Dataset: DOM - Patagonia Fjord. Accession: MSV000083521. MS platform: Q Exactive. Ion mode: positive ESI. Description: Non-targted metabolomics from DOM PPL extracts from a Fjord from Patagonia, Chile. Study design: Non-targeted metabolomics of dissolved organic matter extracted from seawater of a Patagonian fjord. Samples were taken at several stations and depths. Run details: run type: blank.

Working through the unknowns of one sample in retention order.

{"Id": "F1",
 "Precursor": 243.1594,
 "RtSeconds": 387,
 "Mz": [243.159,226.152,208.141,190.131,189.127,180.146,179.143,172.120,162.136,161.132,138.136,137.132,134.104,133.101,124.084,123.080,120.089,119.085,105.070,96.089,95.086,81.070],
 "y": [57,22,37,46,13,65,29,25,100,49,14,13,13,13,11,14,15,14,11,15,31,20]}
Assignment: The ion is C13H23O4+. Some main peaks are unassigned, so the spectrum may be mixed.

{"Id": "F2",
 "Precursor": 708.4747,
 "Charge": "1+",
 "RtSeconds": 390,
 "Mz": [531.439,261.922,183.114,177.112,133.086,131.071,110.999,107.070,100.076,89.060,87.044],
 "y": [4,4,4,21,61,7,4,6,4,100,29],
 "ion": ["","","","C8H17O4+","C6H13O3+","C6H11O3+","","C4H11O3+","","C4H9O2+","C4H7O2+"]}
Assignment: C32H70NO15+; most likely C32H66O15 as [M+NH4]+. No structure assigned. Likely class: Organooxygen compounds.

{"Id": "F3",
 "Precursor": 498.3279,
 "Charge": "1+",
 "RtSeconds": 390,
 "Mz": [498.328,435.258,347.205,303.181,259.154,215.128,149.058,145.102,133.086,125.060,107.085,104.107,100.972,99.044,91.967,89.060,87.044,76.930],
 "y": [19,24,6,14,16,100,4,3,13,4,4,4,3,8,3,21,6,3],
 "ion": ["precursor","C21H39O9+ loss of C2H9NO","","","C13H23O5+","C11H19O4+","","","C6H13O3+","","","","","C5H7O2+","","C4H9O2+","C4H7O2+",""]}
Assignment: C23H48NO10+; most likely C23H44O10 as [M+NH4]+. No structure assigned.

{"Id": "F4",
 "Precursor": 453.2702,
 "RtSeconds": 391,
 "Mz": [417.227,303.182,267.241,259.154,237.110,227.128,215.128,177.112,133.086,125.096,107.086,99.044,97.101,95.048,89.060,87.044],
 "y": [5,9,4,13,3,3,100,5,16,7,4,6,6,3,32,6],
 "ion": ["","","","C13H23O5+","","","C11H19O4+","C8H17O4+","C6H13O3+","C8H13O+","C8H11+","C5H7O2+","C7H13+","","C4H9O2+","C4H7O2+"]}
Assignment: C21H41O10+; most likely C21H40O10 as [M+H]+. No structure assigned.
Ranked candidates for C21H40O10 [M+H]+: O=C(CCCCCCCC(=O)OCCOCCOCCO)OCCOCCOCCO (in silico): 0.09; O=C(CCCCCCCC(=O)OCCOCCOCCOCCO)OCCOCCO (in silico): 0.07; other: 0.84

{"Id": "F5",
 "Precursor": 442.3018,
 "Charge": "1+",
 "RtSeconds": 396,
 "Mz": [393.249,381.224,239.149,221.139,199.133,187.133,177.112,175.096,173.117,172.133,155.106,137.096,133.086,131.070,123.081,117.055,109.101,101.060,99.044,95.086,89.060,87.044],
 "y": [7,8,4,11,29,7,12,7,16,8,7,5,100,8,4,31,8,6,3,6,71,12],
 "ion": ["C19H37O8+ loss of CH7NO","","","C10H21O5+","C11H19O3+","C10H19O3+","C8H17O4+","C8H15O4+","C9H17O3+","C9H18NO2+","C9H15O2+","C9H13O+","C6H13O3+","C6H11O3+","C8H11O+","C5H9O3+","C8H13+","C5H9O2+","","C7H11+","C4H9O2+","C4H7O2+"]}
Assignment: Tentative composition C20H44NO9+. The call may need more than this one scan.

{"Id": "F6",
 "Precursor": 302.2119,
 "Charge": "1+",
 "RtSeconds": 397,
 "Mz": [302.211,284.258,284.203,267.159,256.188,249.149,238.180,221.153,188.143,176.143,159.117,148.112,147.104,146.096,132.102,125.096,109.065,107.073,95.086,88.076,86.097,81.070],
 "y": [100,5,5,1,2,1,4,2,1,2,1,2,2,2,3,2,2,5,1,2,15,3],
 "ion": ["precursor","","","","","","C14H24NO2+ loss of C5H4","C14H21O2+ loss of C5H7N","C13H18N+","C12H18N+","C12H15+","C10H14N+","C10H13N+•","C10H12N+","C6H14NO2+","C8H13O+","C7H9O+","C7H9N+•","C7H11+","C4H10NO+","C5H12N+","C6H9+"]}
Assignment: Tentative composition C19H28NO2+.

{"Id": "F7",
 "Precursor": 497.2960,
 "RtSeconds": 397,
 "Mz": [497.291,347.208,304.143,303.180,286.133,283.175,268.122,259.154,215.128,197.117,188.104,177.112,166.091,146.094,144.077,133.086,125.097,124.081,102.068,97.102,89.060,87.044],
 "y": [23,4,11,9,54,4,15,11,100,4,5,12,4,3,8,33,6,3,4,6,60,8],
 "ion": ["precursor","","","C15H27O6+","","","","C13H23O5+","C11H19O4+","C11H17O3+","","C8H17O4+","","","","C6H13O3+","C8H13O+","","","C7H13+","C4H9O2+","C4H7O2+"]}
Assignment: C23H45O11+; most likely C23H44O11 as [M+H]+. No structure assigned.
Ranked candidates for C23H44O11 [M+H]+: O=C(CCCCCCCC(=O)OCCOCCOCCOCCO)OCCOCCOCCO (in silico): 0.08; O=C(O)CCCCCCCC(=O)OCCOCCOCCOCCOCCOCCOCCO (in silico): 0.05; other: 0.87

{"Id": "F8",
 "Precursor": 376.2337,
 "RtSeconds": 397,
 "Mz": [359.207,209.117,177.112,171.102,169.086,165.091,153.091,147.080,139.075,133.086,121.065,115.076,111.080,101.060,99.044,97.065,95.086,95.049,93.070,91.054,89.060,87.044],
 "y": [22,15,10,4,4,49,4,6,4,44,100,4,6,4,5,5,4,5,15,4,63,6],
 "ion": ["C18H31O7+ loss of NH3","","C8H17O4+ (*CCOCCOCCOCCO)","C9H15O3+","","C10H13O2+ (*CCOCCOc1ccccc1)","","C10H11O+","C8H11O2+ (*OCCOc1ccccc1)","C6H13O3+ (*CCOCCOCCO)","C8H9O+ (*CCOc1ccccc1)","","C7H11O+","","C5H7O2+","C6H9O+","","C6H7O+ (*Oc1ccccc1)","C7H9+","C7H7+","C4H9O2+ (*CCOCCO)","C4H7O2+"]}
Assignment: [M+NH4]+ of C18H30O7, probably OCCOCCOCCOCCOCCOCCOc1ccccc1. Likely class: Phenol ethers.
Ranked candidates for C18H30O7 [M+NH4]+: OCCOCCOCCOCCOCCOCCOc1ccccc1: 0.76; other: 0.24

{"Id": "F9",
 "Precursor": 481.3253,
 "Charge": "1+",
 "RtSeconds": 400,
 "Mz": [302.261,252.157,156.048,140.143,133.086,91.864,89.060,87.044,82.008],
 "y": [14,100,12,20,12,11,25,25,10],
 "ion": ["C21H34O+•","C12H23NNaO3+","","C9H18N+","","","","C4H7O2+",""]}
Assignment: C24H46N2NaO6+; most likely C12H23NO3 as [2M+Na]+. No structure assigned. Likely class: Fatty Acyls. Another ion of the same compound would help confirm this.

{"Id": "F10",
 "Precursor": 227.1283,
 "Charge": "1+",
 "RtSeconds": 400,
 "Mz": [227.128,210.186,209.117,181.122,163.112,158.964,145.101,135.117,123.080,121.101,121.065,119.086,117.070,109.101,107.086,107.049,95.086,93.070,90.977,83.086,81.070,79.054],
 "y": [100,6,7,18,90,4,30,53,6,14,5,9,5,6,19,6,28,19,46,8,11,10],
 "ion": ["precursor","","C12H17O3+ loss of H2O","C11H17O2+ loss of CH2O2","C11H15O+ loss of CH2O2 + H2O","","C11H13+ loss of CH6O4","C10H15+ loss of C2H4O4","C8H11O+","C9H13+","C8H9O+","C9H11+","C9H9+","C8H13+","C8H11+","C7H7O+","C7H11+","C7H9+","","C6H11+","C6H9+","C6H7+"]}
Assignment: C12H19O4+; most likely C12H18O4 as [M+H]+. No structure assigned.

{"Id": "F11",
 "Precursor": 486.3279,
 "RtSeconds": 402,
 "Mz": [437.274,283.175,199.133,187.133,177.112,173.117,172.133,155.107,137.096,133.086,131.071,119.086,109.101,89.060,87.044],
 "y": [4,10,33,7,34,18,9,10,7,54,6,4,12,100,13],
 "ion": ["C21H41O9+ loss of CH7NO","C12H27O7+","C11H19O3+","C10H19O3+","C8H17O4+","C9H17O3+","C9H18NO2+","C9H15O2+","C9H13O+","C6H13O3+","C6H11O3+","","C8H13+","C4H9O2+","C4H7O2+"]}
Assignment: Tentative composition C22H48NO10+.

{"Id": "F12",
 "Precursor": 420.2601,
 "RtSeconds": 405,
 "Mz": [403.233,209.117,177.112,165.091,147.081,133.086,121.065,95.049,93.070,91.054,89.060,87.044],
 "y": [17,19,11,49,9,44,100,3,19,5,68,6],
 "ion": ["C20H35O8+ loss of NH3","C12H17O3+ (*CCOCCOCCOc1ccccc1)","C8H17O4+ (*CCOCCOCCOCCO)","C10H13O2+ (*CCOCCOc1ccccc1)","C10H11O+","C6H13O3+ (*CCOCCOCCO)","C8H9O+ (*CCOc1ccccc1)","","C7H9+","C7H7+","C4H9O2+ (*CCOCCO)","C4H7O2+"]}
Assignment: [M+NH4]+ of C20H34O8, probably OCCOCCOCCOCCOCCOCCOCCOc1ccccc1. Likely class: Phenol ethers.
Ranked candidates for C20H34O8 [M+NH4]+: OCCOCCOCCOCCOCCOCCOCCOc1ccccc1: 0.78; other: 0.22

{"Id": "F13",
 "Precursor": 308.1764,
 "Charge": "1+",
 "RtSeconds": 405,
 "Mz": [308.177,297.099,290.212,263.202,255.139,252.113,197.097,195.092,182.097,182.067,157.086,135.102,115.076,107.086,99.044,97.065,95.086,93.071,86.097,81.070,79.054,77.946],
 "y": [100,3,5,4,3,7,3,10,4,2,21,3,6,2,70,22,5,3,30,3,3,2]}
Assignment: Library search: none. No formula scored well. By mass alone: 99.044 C5H7O2+, 97.065 C6H9O+, 95.086 C7H11+, 86.097 C5H12N+. Commonly read as 86.097 (leucine or isoleucine immonium), though other structures fit.

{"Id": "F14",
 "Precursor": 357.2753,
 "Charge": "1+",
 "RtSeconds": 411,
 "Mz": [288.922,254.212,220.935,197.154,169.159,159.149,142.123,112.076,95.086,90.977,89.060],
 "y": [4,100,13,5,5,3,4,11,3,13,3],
 "ion": ["","C15H28NO2+","","C12H21O2+","C11H21O+","","C8H16NO+","C6H10NO+","","",""]}
Assignment: Tentative composition C19H37N2O4+.
Ranked candidates for C19H36N2O4 [M+H]+: CCCCCCCC(=O)CCCC(=O)NCCC[N+](C)(C)CC(=O)[O-] (in silico): 0.11; other: 0.89

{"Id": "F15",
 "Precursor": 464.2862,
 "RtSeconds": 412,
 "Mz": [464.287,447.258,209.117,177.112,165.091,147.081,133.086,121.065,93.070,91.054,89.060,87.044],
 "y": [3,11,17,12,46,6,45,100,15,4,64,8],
 "ion": ["precursor","C22H39O9+ loss of NH3","C12H17O3+","C8H17O4+","C10H13O2+","C10H11O+","C6H13O3+","C8H9O+","C7H9+","C7H7+","C4H9O2+","C4H7O2+"]}
Assignment: [M+NH4]+ of C22H38O9; best candidate, uncertain: OCCOCCOCCOCCOCCOCCOCCOCCOc1ccccc1. Likely class: Phenol ethers.
Ranked candidates for C22H38O9 [M+NH4]+: OCCOCCOCCOCCOCCOCCOCCOCCOc1ccccc1: 0.68; other: 0.32

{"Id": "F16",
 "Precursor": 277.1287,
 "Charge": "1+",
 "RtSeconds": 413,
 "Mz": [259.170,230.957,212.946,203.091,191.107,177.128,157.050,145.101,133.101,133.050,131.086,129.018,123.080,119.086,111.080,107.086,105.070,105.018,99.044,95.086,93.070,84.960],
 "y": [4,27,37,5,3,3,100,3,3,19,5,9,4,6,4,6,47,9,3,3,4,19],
 "ion": ["","","","C9H15O5+ loss of C3H6O2","","","C7H9O4+","","","C5H9O4+","C10H11+","C5H5O4+","C8H11O+","C9H11+","","C8H11+","C8H9+","C3H5O4+","","","",""]}
Assignment: [M+H]+ of C12H20O7, probably Triethyl citrate, CCOC(=O)CC(O)(CC(=O)OCC)C(=O)OCC.
Ranked candidates for C12H20O7 [M+H]+: Triethyl citrate, CCOC(=O)CC(O)(CC(=O)OCC)C(=O)OCC: 0.77; other: 0.23

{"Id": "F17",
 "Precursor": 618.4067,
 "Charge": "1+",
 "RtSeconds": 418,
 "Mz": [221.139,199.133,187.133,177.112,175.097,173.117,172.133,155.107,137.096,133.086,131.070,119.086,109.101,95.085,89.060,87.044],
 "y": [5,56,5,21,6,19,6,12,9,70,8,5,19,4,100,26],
 "ion": ["C10H21O5+","C11H19O3+","C10H19O3+","C8H17O4+","C8H15O4+","C9H17O3+","C9H18NO2+","C9H15O2+","C9H13O+","C6H13O3+","C6H11O3+","C9H11+","C8H13+","C7H11+","C4H9O2+","C4H7O2+"]}
Assignment: Tentative composition C28H60NO13+.

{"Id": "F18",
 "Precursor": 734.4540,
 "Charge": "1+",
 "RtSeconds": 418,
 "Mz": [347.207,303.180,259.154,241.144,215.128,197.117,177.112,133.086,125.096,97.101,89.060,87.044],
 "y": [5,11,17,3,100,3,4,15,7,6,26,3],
 "ion": ["C17H31O7+","C15H27O6+","C13H23O5+","","C11H19O4+","","","C6H13O3+","C8H13O+","C7H13+","C4H9O2+",""]}
Assignment: C33H68NO16+; most likely C33H64O16 as [M+NH4]+. No structure assigned.

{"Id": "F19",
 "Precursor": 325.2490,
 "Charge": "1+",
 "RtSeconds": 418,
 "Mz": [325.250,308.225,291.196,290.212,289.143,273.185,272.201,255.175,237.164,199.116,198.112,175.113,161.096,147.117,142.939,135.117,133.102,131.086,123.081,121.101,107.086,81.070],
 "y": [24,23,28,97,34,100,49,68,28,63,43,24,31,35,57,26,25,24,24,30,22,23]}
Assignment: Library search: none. Ranked ion formulas (unconfirmed): C18H33N2O3+ (52% of fragment height). The first would be C18H32N2O3 as [M+H]+. If C18H33N2O3+: main product ions: 290.212 C18H28NO2+, 272.201 C18H26NO+, 198.112 C10H16NO3+, 175.113 C12H15O+, 161.096 C11H13O+, 147.117 C11H15+, 135.117 C10H15+, 133.102 C10H13+, 131.086 C10H11+, 123.081 C8H11O+, 121.101 C9H13+, 107.086 C8H11+, 81.070 C6H9+. Mass differences fit H2O + NH3 to 290.212.

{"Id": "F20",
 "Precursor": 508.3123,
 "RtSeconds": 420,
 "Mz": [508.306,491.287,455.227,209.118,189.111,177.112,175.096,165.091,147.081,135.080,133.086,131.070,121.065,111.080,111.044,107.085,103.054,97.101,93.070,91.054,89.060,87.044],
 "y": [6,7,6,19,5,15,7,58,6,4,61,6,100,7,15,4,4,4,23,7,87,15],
 "ion": ["precursor","C24H43O10+ loss of NH3","","C12H17O3+ (*CCOCCOCCOc1ccccc1)","","C8H17O4+ (*CCOCCOCCOCCO)","C8H15O4+","C10H13O2+ (*CCOCCOc1ccccc1)","C10H11O+","","C6H13O3+ (*CCOCCOCCO)","C6H11O3+","C8H9O+ (*CCOc1ccccc1)","C7H11O+","C6H7O2+","C8H11+","C8H7+","","C7H9+","C7H7+","C4H9O2+ (*CCOCCO)","C4H7O2+"]}
Assignment: [M+NH4]+ of C24H42O10, probably OCCOCCOCCOCCOCCOCCOCCOCCOCCOc1ccccc1. Likely class: Phenol ethers.
Ranked candidates for C24H42O10 [M+NH4]+: OCCOCCOCCOCCOCCOCCOCCOCCOCCOc1ccccc1: 0.76; other: 0.24

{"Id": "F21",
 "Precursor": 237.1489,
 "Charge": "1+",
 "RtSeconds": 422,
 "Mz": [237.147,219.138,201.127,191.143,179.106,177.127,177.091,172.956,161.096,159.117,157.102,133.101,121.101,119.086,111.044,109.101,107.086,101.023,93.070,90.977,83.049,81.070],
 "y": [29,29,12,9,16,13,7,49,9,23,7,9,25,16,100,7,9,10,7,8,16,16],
 "ion": ["precursor","C14H19O2+ loss of H2O","C14H17O+ loss of 2 H2O","C13H19O+ loss of CH2O2","C11H15O2+ loss of C3H6O","C12H17O+ loss of C2H4O2","C11H13O2+ loss of C3H8O","","C11H13O+ loss of C3H8O2","C12H15+ loss of C2H6O3","C12H13+ loss of C2H8O3","C10H13+","C9H13+","C9H11+","C6H7O2+","C8H13+","C8H11+","C4H5O3+","C7H9+","","C5H7O+","C6H9+"]}
Assignment: C14H21O3+; most likely C14H20O3 as [M+H]+. No structure assigned.

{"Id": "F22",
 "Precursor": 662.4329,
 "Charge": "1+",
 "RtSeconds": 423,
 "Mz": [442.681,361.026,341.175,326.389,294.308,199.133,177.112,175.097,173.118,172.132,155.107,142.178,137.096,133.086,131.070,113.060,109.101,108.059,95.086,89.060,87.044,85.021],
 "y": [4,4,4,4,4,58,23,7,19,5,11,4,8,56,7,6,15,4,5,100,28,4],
 "ion": ["","","","","","C11H19O3+","C8H17O4+","C8H15O4+","C9H17O3+","C9H18NO2+","C9H15O2+","","C9H13O+","C6H13O3+","C6H11O3+","C6H9O2+","C8H13+","","C7H11+","C4H9O2+","C4H7O2+",""]}
Assignment: Tentative composition C30H64NO14+.
